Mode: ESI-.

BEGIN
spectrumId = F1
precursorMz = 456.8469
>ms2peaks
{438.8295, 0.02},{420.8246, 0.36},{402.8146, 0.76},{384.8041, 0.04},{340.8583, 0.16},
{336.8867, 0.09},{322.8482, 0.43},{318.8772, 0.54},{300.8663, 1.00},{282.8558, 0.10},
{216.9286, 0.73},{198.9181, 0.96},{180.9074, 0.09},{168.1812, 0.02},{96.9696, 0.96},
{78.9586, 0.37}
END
Likely inorganic or metal-containing ion.

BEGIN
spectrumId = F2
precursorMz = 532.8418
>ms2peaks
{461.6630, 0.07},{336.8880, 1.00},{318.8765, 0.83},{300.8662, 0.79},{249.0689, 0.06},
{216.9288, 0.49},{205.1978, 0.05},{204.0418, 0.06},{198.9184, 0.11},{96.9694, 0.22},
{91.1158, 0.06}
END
Likely inorganic or metal-containing ion.

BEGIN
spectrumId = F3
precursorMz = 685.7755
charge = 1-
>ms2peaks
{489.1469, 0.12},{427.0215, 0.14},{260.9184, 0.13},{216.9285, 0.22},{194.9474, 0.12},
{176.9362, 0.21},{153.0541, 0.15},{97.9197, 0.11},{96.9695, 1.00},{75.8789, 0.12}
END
Likely inorganic or metal-containing ion.

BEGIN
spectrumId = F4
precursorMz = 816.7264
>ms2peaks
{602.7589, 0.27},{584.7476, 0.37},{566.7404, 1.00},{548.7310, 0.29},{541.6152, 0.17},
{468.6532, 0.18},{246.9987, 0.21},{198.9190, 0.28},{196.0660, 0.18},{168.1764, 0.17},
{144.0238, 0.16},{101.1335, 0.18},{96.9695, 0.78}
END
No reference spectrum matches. No formula scored well.

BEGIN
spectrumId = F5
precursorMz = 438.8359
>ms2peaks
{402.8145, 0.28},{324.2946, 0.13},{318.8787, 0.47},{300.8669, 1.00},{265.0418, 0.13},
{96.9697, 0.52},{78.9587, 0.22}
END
Likely inorganic or metal-containing ion.

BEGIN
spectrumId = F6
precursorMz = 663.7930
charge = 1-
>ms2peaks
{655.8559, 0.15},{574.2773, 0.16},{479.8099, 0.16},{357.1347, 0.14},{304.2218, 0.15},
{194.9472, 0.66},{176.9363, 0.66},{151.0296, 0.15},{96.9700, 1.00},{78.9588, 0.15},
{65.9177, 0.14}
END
Likely inorganic or metal-containing ion.

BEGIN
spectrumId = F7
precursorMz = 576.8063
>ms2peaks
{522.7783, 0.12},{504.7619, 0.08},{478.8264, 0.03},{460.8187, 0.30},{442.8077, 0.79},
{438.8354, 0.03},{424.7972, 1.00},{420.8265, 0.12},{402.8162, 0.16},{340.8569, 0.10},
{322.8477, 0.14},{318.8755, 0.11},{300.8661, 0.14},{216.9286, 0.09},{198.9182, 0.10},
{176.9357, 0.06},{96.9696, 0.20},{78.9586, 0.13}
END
Likely inorganic or metal-containing ion.

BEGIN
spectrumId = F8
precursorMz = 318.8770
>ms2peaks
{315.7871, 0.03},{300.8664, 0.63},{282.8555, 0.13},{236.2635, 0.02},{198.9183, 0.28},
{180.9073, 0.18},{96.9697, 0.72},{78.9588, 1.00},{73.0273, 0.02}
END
Likely inorganic or metal-containing ion.

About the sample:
Organism or sample type: Homo sapiens
Instrument: Thermo Q Exactive Orbitrap
Strain: LNCaP AI
Extract: butanol-methanol (1:1)
Method: negative polarity, reversed-phase C18
Material: LNCaP AI cells
Run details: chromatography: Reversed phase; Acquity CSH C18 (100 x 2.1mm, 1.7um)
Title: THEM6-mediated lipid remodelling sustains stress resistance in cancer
